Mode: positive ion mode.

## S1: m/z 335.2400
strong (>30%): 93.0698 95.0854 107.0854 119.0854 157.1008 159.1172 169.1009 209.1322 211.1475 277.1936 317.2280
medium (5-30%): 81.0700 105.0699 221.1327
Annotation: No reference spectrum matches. Formula: undetermined. Low-mass fragments fit 159.1172 C12H15+, 119.0854 C9H11+, 107.0854 C8H11+, 105.0699 C8H9+, 95.0854 C7H11+, 93.0698 C7H9+, 81.0700 C6H9+. tR 331 s.

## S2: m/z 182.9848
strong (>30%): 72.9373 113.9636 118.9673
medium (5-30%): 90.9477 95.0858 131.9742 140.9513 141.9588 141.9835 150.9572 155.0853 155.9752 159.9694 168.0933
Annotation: Likely inorganic or metal-containing ion. tR 334 s.

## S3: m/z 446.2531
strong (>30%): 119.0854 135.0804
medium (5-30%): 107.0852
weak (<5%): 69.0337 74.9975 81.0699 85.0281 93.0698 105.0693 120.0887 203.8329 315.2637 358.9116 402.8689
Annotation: Ion C25H36NO6+, likely [M+NH4]+ of C25H32O6; structure open. tR 334 s.
Peak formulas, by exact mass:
- 135.0804 C9H11O+
- 119.0854 C9H11+
- 107.0852 C8H11+
Ranked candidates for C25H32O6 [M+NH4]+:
- Cc1ccc(C2OC(C(O)CO)C3OC(c4ccc(C)c(C)c4)OC(C)C3O2)cc1C: 13%
- Cc1ccc(C2OC3COC(c4ccc(C(C)C)cc4)OC3C(C(O)CO)O2)cc1C: 9%
- Cc1ccc(C2OCC3OC(c4ccc(C(C)C)cc4)OC(C(O)CO)C3O2)cc1C: 5%
- other: 73%

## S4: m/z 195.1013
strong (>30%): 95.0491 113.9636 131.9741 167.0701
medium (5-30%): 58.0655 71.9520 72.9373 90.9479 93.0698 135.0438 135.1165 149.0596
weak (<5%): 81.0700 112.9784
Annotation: Ion C11H15O3+, likely [M+H]+ of C11H14O3; structure open. Much of the strong signal is not assigned to this ion. tR 334 s.

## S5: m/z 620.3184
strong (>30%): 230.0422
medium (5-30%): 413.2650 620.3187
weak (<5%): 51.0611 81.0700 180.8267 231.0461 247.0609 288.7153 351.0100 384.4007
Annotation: Ion formula probably C29H51NO11P+. This ion alone may not settle the call. tR 335 s.
Peak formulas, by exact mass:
- 620.3187 C29H51NO11P+ (precursor)
- 413.2650 C19H42O7P+
- 230.0422 C5H13NO7P+

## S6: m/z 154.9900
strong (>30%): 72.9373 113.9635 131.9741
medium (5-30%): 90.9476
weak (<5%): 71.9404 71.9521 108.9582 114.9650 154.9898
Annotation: Likely inorganic or metal-containing ion. tR 335 s.

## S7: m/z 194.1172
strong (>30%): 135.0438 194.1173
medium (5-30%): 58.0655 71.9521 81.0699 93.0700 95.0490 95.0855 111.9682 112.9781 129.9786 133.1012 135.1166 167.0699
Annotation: Ion C11H16NO2+, likely [M]+ of C11H16NO2; structure open. tR 337 s.
Peak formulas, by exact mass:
- 194.1173 C11H16NO2+ (precursor)
- 135.1166 C10H15+ loss of CHNO2
- 135.0438 C8H7O2+ loss of C3H9N
- 133.1012 C10H13+ loss of CH3NO2
- 95.0855 C7H11+ loss of C4H5NO2
- 95.0490 C6H7O+ loss of C5H9NO
- 93.0700 C7H9+
- 81.0699 C6H9+
- 58.0655 C3H8N+
Ranked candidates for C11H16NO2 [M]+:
- (4-carboxyphenyl)methyl-trimethylazanium, C[N+](C)(C)Cc1ccc(C(=O)O)cc1: 48%
- (3-carboxyphenyl)methyl-trimethylazanium, C[N+](C)(C)Cc1cccc(C(=O)O)c1: 3%
- other: 49%

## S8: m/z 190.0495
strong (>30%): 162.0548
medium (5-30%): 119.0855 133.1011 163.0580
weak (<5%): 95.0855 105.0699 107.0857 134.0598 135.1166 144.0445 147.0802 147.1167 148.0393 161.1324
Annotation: Tentatively Kynurenic acid, O=C(O)c1cc(=O)c2ccccc2[nH]1 (C10H7NO3, [M+H]+). tR 338 s.
Peak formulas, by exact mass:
- 162.0548 C9H8NO2+ loss of CO
- 134.0598 C8H8NO+ loss of C2O2
Ranked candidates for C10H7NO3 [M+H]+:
- Kynurenic acid, O=C(O)c1cc(=O)c2ccccc2[nH]1: 56%
- other: 44%

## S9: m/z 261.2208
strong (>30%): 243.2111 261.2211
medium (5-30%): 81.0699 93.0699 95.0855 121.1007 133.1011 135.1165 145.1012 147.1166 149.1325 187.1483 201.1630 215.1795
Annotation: A weak lead: FA 18:3, C18H30O2, [M+H-H2O]+. tR 340 s.
Peak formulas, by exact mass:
- 261.2211 C18H29O+ (precursor)
- 243.2111 C18H27+ loss of H2O
- 215.1795 C16H23+ loss of C2H6O
- 201.1630 C15H21+ loss of C3H8O
- 187.1483 C14H19+ loss of C4H10O
- 149.1325 C11H17+
- 147.1166 C11H15+
- 145.1012 C11H13+
- 135.1165 C10H15+
- 133.1011 C10H13+
- 121.1007 C9H13+
- 95.0855 C7H11+
- 93.0699 C7H9+
- 81.0699 C6H9+

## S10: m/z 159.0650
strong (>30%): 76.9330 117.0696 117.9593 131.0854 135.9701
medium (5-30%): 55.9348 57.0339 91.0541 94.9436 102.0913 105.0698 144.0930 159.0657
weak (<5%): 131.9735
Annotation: Likely inorganic or metal-containing ion. A better scan would help confirm this. tR 341 s.

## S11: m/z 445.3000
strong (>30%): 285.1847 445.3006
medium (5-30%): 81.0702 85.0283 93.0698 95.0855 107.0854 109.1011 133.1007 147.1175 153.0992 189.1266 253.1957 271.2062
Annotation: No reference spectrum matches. Formula: undetermined. Low-mass fragments fit 133.1007 C10H13+, 109.1011 C8H13+, 107.0854 C8H11+, 95.0855 C7H11+, 93.0698 C7H9+, 85.0283 C4H5O2+, 81.0702 C6H9+. tR 341 s.

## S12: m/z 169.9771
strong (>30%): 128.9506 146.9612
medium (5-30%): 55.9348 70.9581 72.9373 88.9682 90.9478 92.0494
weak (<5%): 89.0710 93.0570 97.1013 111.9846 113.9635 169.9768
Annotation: Likely inorganic or metal-containing ion. tR 342 s.

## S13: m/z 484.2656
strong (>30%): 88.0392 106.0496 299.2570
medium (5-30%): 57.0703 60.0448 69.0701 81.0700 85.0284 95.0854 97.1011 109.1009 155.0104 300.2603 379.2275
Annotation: A weak lead: LPS 15:0, C21H42NO9P, [M+H]+. tR 344 s.
Peak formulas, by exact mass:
- 299.2570 C18H35O3+
- 155.0104 C3H8O5P+
- 109.1009 C8H13+
- 106.0496 C3H8NO3+
- 97.1011 C7H13+
- 95.0854 C7H11+
- 88.0392 C3H6NO2+
- 85.0284 C4H5O2+
- 81.0700 C6H9+
- 69.0701 C5H9+
- 60.0448 C2H6NO+
- 57.0703 C4H9+

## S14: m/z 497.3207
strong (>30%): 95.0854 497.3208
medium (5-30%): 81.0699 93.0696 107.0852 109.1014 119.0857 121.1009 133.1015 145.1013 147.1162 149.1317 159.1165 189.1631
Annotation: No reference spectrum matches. Formula candidates: C26H45N2O7+ (89% of fragment height). Low-mass fragments fit 159.1165 C12H15+, 149.1317 C11H17+, 147.1162 C11H15+, 145.1013 C11H13+, 133.1015 C10H13+, 121.1009 C9H13+, 119.0857 C9H11+, 109.1014 C8H13+, 107.0852 C8H11+, 95.0854 C7H11+, 93.0696 C7H9+, 81.0699 C6H9+. tR 345 s.

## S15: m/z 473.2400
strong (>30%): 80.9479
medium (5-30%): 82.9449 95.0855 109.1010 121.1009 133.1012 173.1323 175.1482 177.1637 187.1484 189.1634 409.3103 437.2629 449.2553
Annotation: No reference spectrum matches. Formula: undetermined. Losses from the precursor: HCl to 437.2629. Low-mass fragments fit 173.1323 C13H17+, 133.1012 C10H13+, 121.1009 C9H13+, 109.1010 C8H13+, 95.0855 C7H11+. tR 347 s.

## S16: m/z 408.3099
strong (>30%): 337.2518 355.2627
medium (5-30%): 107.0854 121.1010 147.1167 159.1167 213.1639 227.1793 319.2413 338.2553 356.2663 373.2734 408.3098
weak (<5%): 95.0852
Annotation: [M+NH4]+ of C24H38O4; a weak lead is 7alpha-hydroxy-3-oxo-5beta-cholan-24-oate, CC(CCC(=O)O)C1CCC2C3C(O)CC4CC(=O)CCC4(C)C3CCC12C or something close to it. Likely class: Steroids and steroid derivatives. tR 348 s.
Peak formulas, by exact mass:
- 408.3098 C24H42NO4+ (precursor)
- 373.2734 C24H37O3+ loss of H2O + NH3
- 355.2627 C24H35O2+ loss of 2 H2O + NH3
- 337.2518 C24H33O+ loss of H9NO3
- 319.2413 C24H31+ loss of H11NO4
- 213.1639 C16H21+
- 159.1167 C12H15+
- 147.1167 C11H15+
- 121.1010 C9H13+
- 107.0854 C8H11+
- 95.0852 C7H11+
Ranked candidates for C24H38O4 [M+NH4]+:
- Apocholic acid, CC(CCC(=O)O)C1CCC2=C3CCC4CC(O)CCC4(C)C3CC(O)C21C: 30%
- 7alpha-hydroxy-3-oxo-5beta-cholan-24-oate, CC(CCC(=O)O)C1CCC2C3C(O)CC4CC(=O)CCC4(C)C3CCC12C: 12%
- other: 58%

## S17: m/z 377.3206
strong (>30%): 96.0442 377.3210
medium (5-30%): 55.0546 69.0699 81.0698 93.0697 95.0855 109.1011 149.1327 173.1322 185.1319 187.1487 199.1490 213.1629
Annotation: Ion formula probably C28H41+. A better scan would help confirm this. tR 350 s.
Peak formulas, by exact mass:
- 377.3210 C28H41+ (precursor)
- 213.1629 C16H21+
- 187.1487 C14H19+
- 185.1319 C14H17+
- 173.1322 C13H17+
- 149.1327 C11H17+
- 109.1011 C8H13+
- 95.0855 C7H11+
- 93.0697 C7H9+
- 81.0698 C6H9+
- 69.0699 C5H9+
- 55.0546 C4H7+

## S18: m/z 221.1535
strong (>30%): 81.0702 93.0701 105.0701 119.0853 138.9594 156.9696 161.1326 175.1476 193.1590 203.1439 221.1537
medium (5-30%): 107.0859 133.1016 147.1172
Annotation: Composition C14H21O2+; not identified further. tR 352 s.
Peak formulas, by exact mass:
- 221.1537 C14H21O2+ (precursor)
- 193.1590 C13H21O+ loss of CO
- 175.1476 C13H19+ loss of CH2O2
- 161.1326 C12H17+ loss of C2H4O2
- 147.1172 C11H15+ loss of C3H6O2
- 133.1016 C10H13+ loss of C4H8O2
- 119.0853 C9H11+
- 107.0859 C8H11+
- 105.0701 C8H9+
- 93.0701 C7H9+
- 81.0702 C6H9+

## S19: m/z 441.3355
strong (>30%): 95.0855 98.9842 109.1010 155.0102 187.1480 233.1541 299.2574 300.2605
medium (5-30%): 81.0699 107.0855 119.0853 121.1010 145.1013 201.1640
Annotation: Ion formula probably C29H45O3+. tR 354 s.
Peak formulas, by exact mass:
- 299.2574 C18H35O3+
- 233.1541 C15H21O2+
- 201.1640 C15H21+
- 187.1480 C14H19+
- 145.1013 C11H13+
- 121.1010 C9H13+
- 119.0853 C9H11+
- 109.1010 C8H13+
- 107.0855 C8H11+
- 95.0855 C7H11+
- 81.0699 C6H9+

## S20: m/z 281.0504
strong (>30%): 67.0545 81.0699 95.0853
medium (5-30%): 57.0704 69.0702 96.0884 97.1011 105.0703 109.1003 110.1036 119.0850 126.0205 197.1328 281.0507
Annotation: Likely siloxane background ion. A better scan would help confirm this. tR 354 s.

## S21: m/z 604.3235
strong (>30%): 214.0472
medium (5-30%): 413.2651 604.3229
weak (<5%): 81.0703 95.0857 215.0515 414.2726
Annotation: Ion formula probably C34H47NNaO7+. tR 354 s.
Peak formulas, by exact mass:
- 604.3229 C34H47NNaO7+ (precursor)
- 413.2651 C24H38NaO4+
- 214.0472 C10H9NNaO3+
Ranked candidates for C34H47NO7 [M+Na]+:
- CC(CCC(=O)O)C1CCC2C3C(O)CC4CC(OC(=O)CC5C(=O)Nc6ccccc65)CCC4(C)C3CC(O)C12C (in silico): 23%
- other: 77%

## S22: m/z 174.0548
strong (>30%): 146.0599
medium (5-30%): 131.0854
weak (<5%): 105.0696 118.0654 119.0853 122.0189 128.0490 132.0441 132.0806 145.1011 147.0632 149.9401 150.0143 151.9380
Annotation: Ion C10H8NO2+, likely [M+H]+ of C10H7NO2; structure open. tR 355 s.
Peak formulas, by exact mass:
- 146.0599 C9H8NO+ loss of CO
Ranked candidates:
- (2-oxo-2,3-dihydro-1H-indol-3-yl)acetic acid, O=C(O)CC1C(O)=Nc2ccccc21 as [M+H-H2O]+: 18%
- N-Phenylmaleimide, O=C1C=CC(=O)N1c1ccccc1 as [M+H]+: 9%
- 2-quinolinecarboxylic acid, O=C(O)c1ccc2ccccc2n1 as [M+H]+: 4%
- other: 69%

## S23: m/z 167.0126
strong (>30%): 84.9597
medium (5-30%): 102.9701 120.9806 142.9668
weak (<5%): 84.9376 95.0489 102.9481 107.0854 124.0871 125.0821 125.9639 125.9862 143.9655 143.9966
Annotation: Likely inorganic or metal-containing ion. tR 356 s.

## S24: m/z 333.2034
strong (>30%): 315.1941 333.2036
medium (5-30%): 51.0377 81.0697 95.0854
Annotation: Ion formula probably C18H30NaO4+. tR 362 s.
Peak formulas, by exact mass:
- 333.2036 C18H30NaO4+ (precursor)
- 315.1941 C18H28NaO3+ loss of H2O
- 95.0854 C7H11+
- 81.0697 C6H9+

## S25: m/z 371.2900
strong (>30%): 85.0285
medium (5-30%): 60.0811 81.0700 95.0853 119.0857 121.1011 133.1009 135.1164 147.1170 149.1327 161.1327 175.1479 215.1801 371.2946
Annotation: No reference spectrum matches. Formula candidates: C20H39N2O4+ (96% of fragment height). The first would be C20H38N2O4 as [M+H]+. Under C20H39N2O4+: main product ions: 175.1479 C13H19+, 161.1327 C12H17+, 149.1327 C11H17+, 147.1170 C11H15+, 135.1164 C10H15+, 133.1009 C10H13+, 121.1011 C9H13+, 119.0857 C9H11+, 95.0853 C7H11+, 85.0285 C4H5O2+, 81.0700 C6H9+, 60.0811 C3H10N+. tR 364 s.

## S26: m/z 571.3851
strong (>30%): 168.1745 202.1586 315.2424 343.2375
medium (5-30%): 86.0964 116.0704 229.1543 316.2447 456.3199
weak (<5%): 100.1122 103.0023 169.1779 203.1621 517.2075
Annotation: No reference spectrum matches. Formula candidates: C32H51N4O5+ (86% of fragment height). Low-mass fragments fit 168.1745 C11H22N+, 116.0704 C5H10NO2+, 86.0964 C5H12N+. tR 365 s.

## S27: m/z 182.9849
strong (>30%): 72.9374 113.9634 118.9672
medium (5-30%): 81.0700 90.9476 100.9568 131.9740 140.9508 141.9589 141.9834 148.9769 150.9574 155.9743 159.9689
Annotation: Likely inorganic or metal-containing ion. tR 366 s.

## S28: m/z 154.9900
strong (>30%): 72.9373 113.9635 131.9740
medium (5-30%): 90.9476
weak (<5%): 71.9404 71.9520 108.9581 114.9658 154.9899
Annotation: Likely inorganic or metal-containing ion. tR 366 s.

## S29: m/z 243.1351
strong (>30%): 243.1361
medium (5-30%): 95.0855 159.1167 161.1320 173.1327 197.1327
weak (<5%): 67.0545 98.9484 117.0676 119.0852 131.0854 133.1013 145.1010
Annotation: Ion formula probably C14H20NaO2+. tR 367 s.
Peak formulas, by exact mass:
- 243.1361 C14H20NaO2+ (precursor)
- 173.1327 C13H17+ loss of CH3NaO2
- 161.1320 C12H17+ loss of C2H3NaO2
- 159.1167 C12H15+ loss of C2H5NaO2
- 145.1010 C11H13+ loss of C3H7NaO2
- 133.1013 C10H13+
- 131.0854 C10H11+
- 119.0852 C9H11+
- 95.0855 C7H11+
- 67.0545 C5H7+

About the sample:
Organism: Mus musculus
Instrument: Q Exactive
Preparation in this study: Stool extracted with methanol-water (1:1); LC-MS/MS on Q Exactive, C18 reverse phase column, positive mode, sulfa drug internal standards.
Strain: C57BL/6N
Method: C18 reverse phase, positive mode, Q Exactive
Sleep: sleep deprivation
Material: stool
Time: post stress
Latitude and longitude as deposited: 42.06 N, 87.67 W
Treatment: BBS (control)
Extract: methanol-water (1:1)
Study: ONR Primary - Stool
Keywords: sleep, GNPS, ONR, Stool, Metabolomics
MassIVE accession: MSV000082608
